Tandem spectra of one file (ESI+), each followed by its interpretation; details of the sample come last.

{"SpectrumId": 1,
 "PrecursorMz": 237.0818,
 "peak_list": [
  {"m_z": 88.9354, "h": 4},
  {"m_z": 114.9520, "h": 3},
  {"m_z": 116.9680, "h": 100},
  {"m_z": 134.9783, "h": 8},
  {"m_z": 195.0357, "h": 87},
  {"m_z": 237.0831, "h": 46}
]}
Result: Likely calcium adduct ion: CaC8H21O3S+. Estimated probability 0.93. Retention 506 s.

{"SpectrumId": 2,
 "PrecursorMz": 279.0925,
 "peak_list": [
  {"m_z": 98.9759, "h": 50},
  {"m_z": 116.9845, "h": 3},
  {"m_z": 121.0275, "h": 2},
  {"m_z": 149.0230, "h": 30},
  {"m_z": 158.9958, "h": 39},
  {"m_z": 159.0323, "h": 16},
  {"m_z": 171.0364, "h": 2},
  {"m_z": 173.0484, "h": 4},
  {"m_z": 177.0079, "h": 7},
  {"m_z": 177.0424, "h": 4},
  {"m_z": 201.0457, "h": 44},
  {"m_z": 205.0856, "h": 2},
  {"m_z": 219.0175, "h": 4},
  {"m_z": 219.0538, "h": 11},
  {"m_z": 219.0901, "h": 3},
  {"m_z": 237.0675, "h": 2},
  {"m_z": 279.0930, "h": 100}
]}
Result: Composition C18H16OP+; not identified further. Some main peaks are unassigned, so the spectrum may be mixed. Retention 226 s.

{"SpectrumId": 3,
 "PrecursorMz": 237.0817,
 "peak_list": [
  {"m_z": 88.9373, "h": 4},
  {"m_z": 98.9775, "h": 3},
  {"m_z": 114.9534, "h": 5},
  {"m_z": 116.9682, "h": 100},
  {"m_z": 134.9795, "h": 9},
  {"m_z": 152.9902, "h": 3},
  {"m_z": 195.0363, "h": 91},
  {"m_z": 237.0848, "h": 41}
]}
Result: Likely calcium adduct ion: CaC8H21O3S+. Estimated probability 0.93. Retention 466 s.

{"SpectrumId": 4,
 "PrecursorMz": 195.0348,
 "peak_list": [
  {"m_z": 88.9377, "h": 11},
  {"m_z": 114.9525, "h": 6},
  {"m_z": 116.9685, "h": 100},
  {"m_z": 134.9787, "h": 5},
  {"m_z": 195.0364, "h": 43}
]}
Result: Likely inorganic or metal-containing ion. Estimated probability 0.80. Retention 489 s.

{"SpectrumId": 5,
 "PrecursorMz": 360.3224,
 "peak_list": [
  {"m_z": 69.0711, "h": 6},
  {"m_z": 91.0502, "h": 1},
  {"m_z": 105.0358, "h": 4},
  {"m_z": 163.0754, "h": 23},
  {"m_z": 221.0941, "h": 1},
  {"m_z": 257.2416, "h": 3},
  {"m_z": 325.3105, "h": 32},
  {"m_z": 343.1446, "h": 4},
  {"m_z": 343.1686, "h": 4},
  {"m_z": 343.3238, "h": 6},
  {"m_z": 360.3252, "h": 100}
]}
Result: Best ion formula, uncertain: C22H43NNaO+. This ion alone may not settle the call. Retention 256 s.

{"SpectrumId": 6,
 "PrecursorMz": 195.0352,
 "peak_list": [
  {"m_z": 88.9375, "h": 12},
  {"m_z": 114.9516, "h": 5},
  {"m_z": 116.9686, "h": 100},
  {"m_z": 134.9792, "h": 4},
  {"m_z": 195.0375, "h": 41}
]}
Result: Likely inorganic or metal-containing ion. Estimated probability 0.80. Retention 458 s.

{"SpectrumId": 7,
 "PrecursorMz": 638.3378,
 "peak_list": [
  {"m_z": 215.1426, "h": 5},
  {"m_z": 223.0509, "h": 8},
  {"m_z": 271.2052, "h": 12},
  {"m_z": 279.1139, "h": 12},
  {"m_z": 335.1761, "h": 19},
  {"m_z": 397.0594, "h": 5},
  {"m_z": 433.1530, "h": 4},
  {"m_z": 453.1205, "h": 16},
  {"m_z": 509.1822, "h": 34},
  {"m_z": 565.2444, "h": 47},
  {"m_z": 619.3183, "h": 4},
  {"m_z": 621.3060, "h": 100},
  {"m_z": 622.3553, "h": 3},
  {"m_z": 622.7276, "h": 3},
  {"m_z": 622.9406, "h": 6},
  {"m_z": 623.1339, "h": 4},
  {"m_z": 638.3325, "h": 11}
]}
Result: Best ion formula, uncertain: C33H54NO7P2+. Estimated probability 0.59. Retention 293 s.
Fragment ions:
  215.1426 C15H19O+
  271.2052 C19H27O+
  397.0594 C17H19O7P2+
  453.1205 C21H27O7P2+
  509.1822 C25H35O7P2+
  565.2444 C29H43O7P2+ (loss of C4H11N)
  621.3060 C33H51O7P2+ (loss of NH3)
  638.3325 C33H54NO7P2+ (precursor)
Structure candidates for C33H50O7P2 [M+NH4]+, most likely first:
  CC(C)(C)c1ccc(OP2OCC3(CO2)COP(=O)(Oc2ccc(C(C)(C)C)cc2C(C)(C)C)OC3)c(C(C)(C)C)c1, p=0.39
  not listed, p=0.61

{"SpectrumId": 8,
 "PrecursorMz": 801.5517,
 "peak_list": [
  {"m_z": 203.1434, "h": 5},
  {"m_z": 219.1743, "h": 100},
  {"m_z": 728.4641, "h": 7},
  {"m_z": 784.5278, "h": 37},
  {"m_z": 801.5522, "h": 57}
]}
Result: Tentatively Irganox 3114, CC(C)(C)c1cc(Cn2c(=O)n(Cc3cc(C(C)(C)C)c(O)c(C(C)(C)C)c3)c(=O)n(Cc3cc(C(C)(C)C)c(O)c(C(C)(C)C)c3)c2=O)cc(C(C)(C)C)c1O (C48H69N3O6, [M+NH4]+). Likely class: Benzene and substituted derivatives. Estimated probability 0.66. Retention 342 s.
Fragment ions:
  203.1434 C14H19O+
  219.1743 C15H23O+
  728.4641 C44H62N3O6+ (loss of C4H11N)
  784.5278 C48H70N3O6+ (loss of NH3)
  801.5522 C48H73N4O6+ (precursor)
Structure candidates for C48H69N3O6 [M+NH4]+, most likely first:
  Irganox 3114, CC(C)(C)c1cc(Cn2c(=O)n(Cc3cc(C(C)(C)C)c(O)c(C(C)(C)C)c3)c(=O)n(Cc3cc(C(C)(C)C)c(O)c(C(C)(C)C)c3)c2=O)cc(C(C)(C)C)c1O, p=0.66
  not listed, p=0.34

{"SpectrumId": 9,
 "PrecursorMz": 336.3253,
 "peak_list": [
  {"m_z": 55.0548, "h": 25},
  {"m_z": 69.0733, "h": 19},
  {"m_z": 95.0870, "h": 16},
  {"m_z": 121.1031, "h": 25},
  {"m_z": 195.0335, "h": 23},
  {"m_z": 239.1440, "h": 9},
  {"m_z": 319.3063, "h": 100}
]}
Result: Fragments with one fitting formula: 95.0870 C7H11+, 55.0548 C4H7+. Retention 256 s.

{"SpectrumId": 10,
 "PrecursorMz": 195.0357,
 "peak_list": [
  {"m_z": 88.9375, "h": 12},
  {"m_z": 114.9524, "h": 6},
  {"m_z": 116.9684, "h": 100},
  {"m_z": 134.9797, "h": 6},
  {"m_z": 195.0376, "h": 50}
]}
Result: Likely inorganic or metal-containing ion. Estimated probability 0.80. Retention 325 s.

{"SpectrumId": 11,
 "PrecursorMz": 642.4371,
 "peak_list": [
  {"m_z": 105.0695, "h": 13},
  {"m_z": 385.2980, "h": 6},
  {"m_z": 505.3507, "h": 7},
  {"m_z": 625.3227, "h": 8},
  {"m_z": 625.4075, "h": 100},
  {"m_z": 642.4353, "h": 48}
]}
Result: Best ion formula, uncertain: C38H60NO7+. Estimated probability 0.51. Retention 303 s.
Fragment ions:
  105.0695 C8H9+
  505.3507 C30H49O6+
  625.4075 C38H57O7+ (loss of NH3)
  642.4353 C38H60NO7+ (precursor)
Structure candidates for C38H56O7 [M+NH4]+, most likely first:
  CCCCCCCCCCCCCCCC(=O)OCC(O)C1OC(c2ccc(C)cc2)OC2COC(c3ccc(C)cc3)OC21 (in silico), p=0.10
  not listed, p=0.90

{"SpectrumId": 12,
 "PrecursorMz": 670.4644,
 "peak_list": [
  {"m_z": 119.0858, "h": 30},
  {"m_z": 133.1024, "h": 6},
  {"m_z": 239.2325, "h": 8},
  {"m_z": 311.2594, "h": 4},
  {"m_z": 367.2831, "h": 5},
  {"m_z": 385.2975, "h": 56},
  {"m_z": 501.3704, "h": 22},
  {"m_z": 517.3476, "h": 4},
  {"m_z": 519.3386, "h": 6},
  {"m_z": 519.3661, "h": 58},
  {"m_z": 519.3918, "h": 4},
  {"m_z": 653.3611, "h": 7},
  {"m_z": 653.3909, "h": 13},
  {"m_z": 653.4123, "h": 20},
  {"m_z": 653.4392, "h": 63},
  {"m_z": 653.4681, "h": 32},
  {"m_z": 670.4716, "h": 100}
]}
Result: Precursor loses NH3 to 653.4392. Fragments with one fitting formula: 133.1024 C10H13+, 119.0858 C9H11+. Tentative formulas, best first: C33H69NO10P+ (79% of fragment height). Retention 313 s.

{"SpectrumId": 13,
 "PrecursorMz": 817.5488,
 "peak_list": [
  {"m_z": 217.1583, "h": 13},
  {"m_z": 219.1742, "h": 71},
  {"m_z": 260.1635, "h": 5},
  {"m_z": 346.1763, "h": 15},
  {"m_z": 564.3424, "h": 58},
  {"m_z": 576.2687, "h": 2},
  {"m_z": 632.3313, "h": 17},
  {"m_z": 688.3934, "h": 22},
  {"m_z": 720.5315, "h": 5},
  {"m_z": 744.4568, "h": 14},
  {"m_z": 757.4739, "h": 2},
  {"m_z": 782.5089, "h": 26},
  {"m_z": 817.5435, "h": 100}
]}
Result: Likely formula C48H69N3O7 ([M+NH4]+, ion C48H73N4O7+). Likely class: Benzene and substituted derivatives. Estimated probability 0.74. Retention 324 s.
Fragment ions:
  217.1583 C15H21O+
  219.1742 C15H23O+
  346.1763 C18H24N3O4+
  564.3424 C33H46N3O5+
  632.3313 C36H46N3O7+
  688.3934 C40H54N3O7+
  720.5315 C44H70N3O5+ (loss of C4H3NO2)
  744.4568 C44H62N3O7+ (loss of C4H11N)
  782.5089 C48H68N3O6+ (loss of H2O + NH3)
  817.5435 C48H73N4O7+ (precursor)
Structure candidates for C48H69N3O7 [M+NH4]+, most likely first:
  CC(C)(C)c1cc(Cn2c(=O)n(Cc3cc(C(C)(C)C)c(O)c(C(C)(C)C)c3)c(=O)n(C(O)c3cc(C(C)(C)C)c(O)c(C(C)(C)C)c3)c2=O)cc(C(C)(C)C)c1O (in silico), p=0.12
  CC(C)(C)c1cc(Cn2c(=O)n(Cc3cc(C(C)(C)C)c(O)c(C(C)(C)C)c3)c(=O)n(Cc3cc(C(C)(C)C)c(O)c(C(C)(C)CO)c3)c2=O)cc(C(C)(C)C)c1O (in silico), p=0.04
  not listed, p=0.84

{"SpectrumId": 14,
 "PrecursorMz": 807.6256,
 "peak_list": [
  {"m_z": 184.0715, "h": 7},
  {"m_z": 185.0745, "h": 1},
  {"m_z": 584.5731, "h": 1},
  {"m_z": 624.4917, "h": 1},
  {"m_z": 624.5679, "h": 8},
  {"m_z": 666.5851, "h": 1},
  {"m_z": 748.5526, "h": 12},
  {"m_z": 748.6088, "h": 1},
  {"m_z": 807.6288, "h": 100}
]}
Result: Composition C45H89N2NaO6P+; not identified further. Retention 464 s.

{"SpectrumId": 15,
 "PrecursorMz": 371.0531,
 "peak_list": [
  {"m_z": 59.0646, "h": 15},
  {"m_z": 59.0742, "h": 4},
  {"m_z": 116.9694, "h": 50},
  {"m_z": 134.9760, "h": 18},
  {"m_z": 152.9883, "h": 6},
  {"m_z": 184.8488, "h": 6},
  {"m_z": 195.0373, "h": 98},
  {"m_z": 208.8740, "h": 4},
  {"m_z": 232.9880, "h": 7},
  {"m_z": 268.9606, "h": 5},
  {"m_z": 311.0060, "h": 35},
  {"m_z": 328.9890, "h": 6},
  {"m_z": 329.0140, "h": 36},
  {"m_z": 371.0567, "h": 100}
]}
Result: Likely metal adduct ion. A better scan would help confirm this. Estimated probability 0.75. Retention 483 s.

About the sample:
Organism or sample type: Homo sapiens
Sample: material: serum; clinical group: no significant arthralgia, stayed on therapy; time: baseline; treatment: before aromatase inhibitor therapy; method: positive mode
Study: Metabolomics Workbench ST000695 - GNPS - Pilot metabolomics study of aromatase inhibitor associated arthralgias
